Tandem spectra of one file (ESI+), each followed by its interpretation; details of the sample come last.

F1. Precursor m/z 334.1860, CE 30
60.9853=34, 76.0558=34, 97.0644=100 C6H9O+, 101.0593=54 C5H9O2+, 113.0601=53 C6H9O2+, 195.2085=35, 249.0936=35
-> Composition C15H28NO7+; not identified further. A better scan would help confirm this. Elutes at 14.4 min.

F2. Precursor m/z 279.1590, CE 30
52.2584=8, 79.1833=8, 84.2696=8, 94.1614=9, 149.0230=100 C8H5O3+ (loss of C8H18O), 163.7804=10, 185.7816=9, 220.3534=8
-> Likely formula C16H22O4 ([M+H]+, ion C16H23O4+). Likely class: Benzene and substituted derivatives. A better scan would help confirm this. Elutes at 14.5 min.
Candidates for C16H22O4 [M+H]+, with the chance of each: Dibutyl phthalate, CCCCOC(=O)c1ccccc1C(=O)OCCCC: 0.29 | Diisobutyl phthalate, CC(C)COC(=O)c1ccccc1C(=O)OCC(C)C: 0.13 | Octyl hydrogen phthalate, CCCCCCCCOC(=O)c1ccccc1C(=O)O: 0.03 | 2-Methyl butyl propyl phthalate, CCCOC(=O)c1ccccc1C(=O)OCC(C)CC: 0.03 | other: 0.52

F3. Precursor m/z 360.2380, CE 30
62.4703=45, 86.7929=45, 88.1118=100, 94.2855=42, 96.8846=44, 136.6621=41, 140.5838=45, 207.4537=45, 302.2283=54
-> Ion formula probably C18H34NO6+. This ion alone may not settle the call. Much of the strong signal is not assigned to this ion. The spectrum may be mixed. Elutes at 14.5 min.

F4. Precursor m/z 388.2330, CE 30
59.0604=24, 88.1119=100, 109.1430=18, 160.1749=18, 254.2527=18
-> Small ions: 88.1119 C5H14N+, 59.0604 C2H7N2+. The spectrum may be mixed. Elutes at 14.5 min.

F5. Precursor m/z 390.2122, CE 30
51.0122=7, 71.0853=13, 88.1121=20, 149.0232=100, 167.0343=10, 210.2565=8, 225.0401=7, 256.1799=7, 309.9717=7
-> Small ions: 88.1121 C5H14N+, 71.0853 C5H11+. The spectrum may be mixed. Elutes at 14.5 min.

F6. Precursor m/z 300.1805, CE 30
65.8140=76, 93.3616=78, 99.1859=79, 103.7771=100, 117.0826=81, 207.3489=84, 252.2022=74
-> Ion formula probably C15H26NO5+. A better scan would help confirm this. Much of the strong signal is not assigned to this ion. Elutes at 14.5 min.

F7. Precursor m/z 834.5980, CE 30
90.1070=5, 134.1225=4, 146.9817=99 C2H5NaO4P+, 184.0735=24, 205.9083=4, 629.5451=23 C39H74NaO4+, 651.5317=100, 651.6620=7, 652.5376=11, 775.5233=40 C43H77NaO8P+ (loss of C3H9N), 834.5960=26 C46H86NNaO8P+ precursor
-> Ion formula probably C46H86NNaO8P+. Elutes at 14.5 min.

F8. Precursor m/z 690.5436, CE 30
74.8980=16, 85.1011=25 C6H13+, 297.2442=16 C21H31N+•, 298.2435=25, 398.1145=16, 549.5235=100 C36H69O3+ (loss of C2H8NO4P), 639.3016=17
-> A weak lead: PE O-33:1, C38H76NO7P, [M+H]+. Elutes at 14.5 min.

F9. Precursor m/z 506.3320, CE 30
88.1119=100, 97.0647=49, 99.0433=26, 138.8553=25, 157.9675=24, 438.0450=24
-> Small ions: 97.0647 C6H9O+, 88.1119 C5H14N+. Formula candidates: C25H48NO9+ 0.22. The spectrum may be mixed. Elutes at 14.5 min.

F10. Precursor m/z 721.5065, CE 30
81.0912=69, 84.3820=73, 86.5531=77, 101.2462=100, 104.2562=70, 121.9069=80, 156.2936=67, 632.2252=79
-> Ion formula probably C44H70N2O4P+. This ion alone may not settle the call. Much of the strong signal is not assigned to this ion. Elutes at 14.5 min.

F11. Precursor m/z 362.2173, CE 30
59.0606=85, 83.0878=60, 88.1118=67, 97.0648=100 C6H9O+, 99.0435=75 C5H7O2+, 106.9060=59
-> Composition C17H32NO7+; not identified further. A better scan would help confirm this. Elutes at 14.5 min.

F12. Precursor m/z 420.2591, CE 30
88.1119=100 C5H14N+, 101.0594=100 C5H9O2+, 149.0239=83 C8H5O3+, 357.2110=85, 374.4480=88
-> Ion formula probably C20H38NO8+. This ion alone may not settle the call. Elutes at 14.5 min.

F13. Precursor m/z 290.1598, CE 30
88.6590=31, 144.3101=27, 157.7673=28, 169.0861=100 C9H13O3+ (loss of C4H11NO3), 227.1279=58 C12H19O4+ (loss of CH5NO2)
-> Likely formula C13H20O6 ([M+NH4]+, ion C13H24NO6+). A better scan would help confirm this. Elutes at 14.5 min.

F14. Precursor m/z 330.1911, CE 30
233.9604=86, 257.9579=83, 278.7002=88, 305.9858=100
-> Ion formula probably C16H28NO6+. A better scan would help confirm this. Much of the strong signal is not assigned to this ion. The spectrum may be mixed. Elutes at 14.5 min.

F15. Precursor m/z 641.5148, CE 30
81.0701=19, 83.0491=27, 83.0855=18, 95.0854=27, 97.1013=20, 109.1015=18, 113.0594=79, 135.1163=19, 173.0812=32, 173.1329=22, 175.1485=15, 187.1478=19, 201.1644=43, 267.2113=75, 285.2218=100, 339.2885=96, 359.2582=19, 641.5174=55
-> Small ions: 135.1163 C10H15+, 113.0594 C6H9O2+, 97.1013 C7H13+, 95.0854 C7H11+, 83.0855 C6H11+, 83.0491 C5H7O+, 81.0701 C6H9+. The spectrum may be mixed. Elutes at 14.5 min.

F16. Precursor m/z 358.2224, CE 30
88.1121=100 C5H14N+, 98.9998=37, 102.1283=67 C6H16N+, 118.8395=35, 255.9844=45, 314.0741=40
-> Ion formula probably C18H32NO6+. This ion alone may not settle the call. The spectrum may be mixed. Elutes at 14.5 min.

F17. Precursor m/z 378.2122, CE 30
74.0960=50, 96.9353=52, 97.0646=85 C6H9O+, 99.0438=100 C5H7O2+, 102.9955=48, 115.0755=57 C6H11O2+, 150.0395=45 C4H8NO5+
-> Composition C17H32NO8+; not identified further. A better scan would help confirm this. Elutes at 14.5 min.

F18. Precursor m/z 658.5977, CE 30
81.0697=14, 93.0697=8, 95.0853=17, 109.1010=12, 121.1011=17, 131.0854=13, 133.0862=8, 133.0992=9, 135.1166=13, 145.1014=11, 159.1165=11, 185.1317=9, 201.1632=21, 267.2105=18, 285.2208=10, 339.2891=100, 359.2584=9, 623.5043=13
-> Formula candidates: C39H80NO6+ 0.94. The first would be C39H76O6 as [M+NH4]+. Assuming C39H80NO6+: assigned ions: 339.2891 C21H39O3+, 285.2208 C20H29O+, 267.2105 C20H27+, 201.1632 C15H21+, 185.1317 C14H17+, 159.1165 C12H15+, 145.1014 C11H13+, 135.1166 C10H15+, 131.0854 C10H11+, 121.1011 C9H13+, 109.1010 C8H13+, 95.0853 C7H11+, 93.0697 C7H9+, 81.0697 C6H9+. The spectrum may be mixed. Elutes at 14.5 min.

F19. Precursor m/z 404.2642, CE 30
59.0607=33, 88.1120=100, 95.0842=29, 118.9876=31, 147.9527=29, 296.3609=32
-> Ion formula probably C20H38NO7+. A better scan would help confirm this. Elutes at 14.5 min.

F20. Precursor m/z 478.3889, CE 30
52.9286=9, 56.9254=9, 59.0606=17, 88.1120=100 C5H14N+, 131.9761=9, 140.0194=8, 176.9224=9, 284.3366=10, 319.6866=10, 380.2570=9
-> Ion formula probably C29H52NO4+. A better scan would help confirm this. The spectrum may be mixed. Elutes at 14.5 min.

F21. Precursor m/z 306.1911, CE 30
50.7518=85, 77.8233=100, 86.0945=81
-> Ion formula probably C14H28NO6+. A better scan would help confirm this. Much of the strong signal is not assigned to this ion. Elutes at 14.5 min.

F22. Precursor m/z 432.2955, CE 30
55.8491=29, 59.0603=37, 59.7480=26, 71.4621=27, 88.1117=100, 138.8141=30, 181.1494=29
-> Ion formula probably C22H42NO7+. A better scan would help confirm this. Much of the strong signal is not assigned to this ion. The spectrum may be mixed. Elutes at 14.5 min.

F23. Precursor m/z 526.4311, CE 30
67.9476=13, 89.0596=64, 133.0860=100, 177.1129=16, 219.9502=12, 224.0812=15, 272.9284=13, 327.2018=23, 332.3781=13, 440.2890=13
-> Likely formula C27H56O8 ([M+NH4]+, ion C27H60NO8+). A better scan would help confirm this. Elutes at 14.5 min.
Candidates for C27H56O8 [M+NH4]+, with the chance of each: CCCCCCCCCCCCCOCCOCCOCCOCCOCCOCCOCCO: 0.21 | CCCCCCCCCCCC(C)OCCOCCOCCOCCOCCOCCOCCO (in silico): 0.05 | other: 0.74

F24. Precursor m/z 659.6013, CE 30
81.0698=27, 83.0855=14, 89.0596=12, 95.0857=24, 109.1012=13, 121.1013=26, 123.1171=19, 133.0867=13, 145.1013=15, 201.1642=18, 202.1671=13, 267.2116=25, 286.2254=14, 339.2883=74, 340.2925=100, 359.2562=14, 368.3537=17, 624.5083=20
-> Small ions: 145.1013 C11H13+, 121.1013 C9H13+, 109.1012 C8H13+, 95.0857 C7H11+, 89.0596 C4H9O2+, 83.0855 C6H11+, 81.0698 C6H9+. The spectrum may be mixed. Elutes at 14.5 min.

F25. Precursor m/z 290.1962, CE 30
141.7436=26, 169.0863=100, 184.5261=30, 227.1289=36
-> Ion formula probably C14H28NO5+. A better scan would help confirm this. Much of the strong signal is not assigned to this ion. The spectrum may be mixed. Elutes at 14.5 min.

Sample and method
Species: Caenorhabditis elegans
Instrument: Thermo Orbitrap ID-X Tribrid
Sample metadata: genotype: osm-8(dr170) ptr-23(dr180) double mutant; material: whole worms (day 1 adults); medium: NGM plates with OP50, 51 mM NaCl; method: positive mode lipidomics, C18; time: day 1 adult; sample source: C.Elegans tissue
Study: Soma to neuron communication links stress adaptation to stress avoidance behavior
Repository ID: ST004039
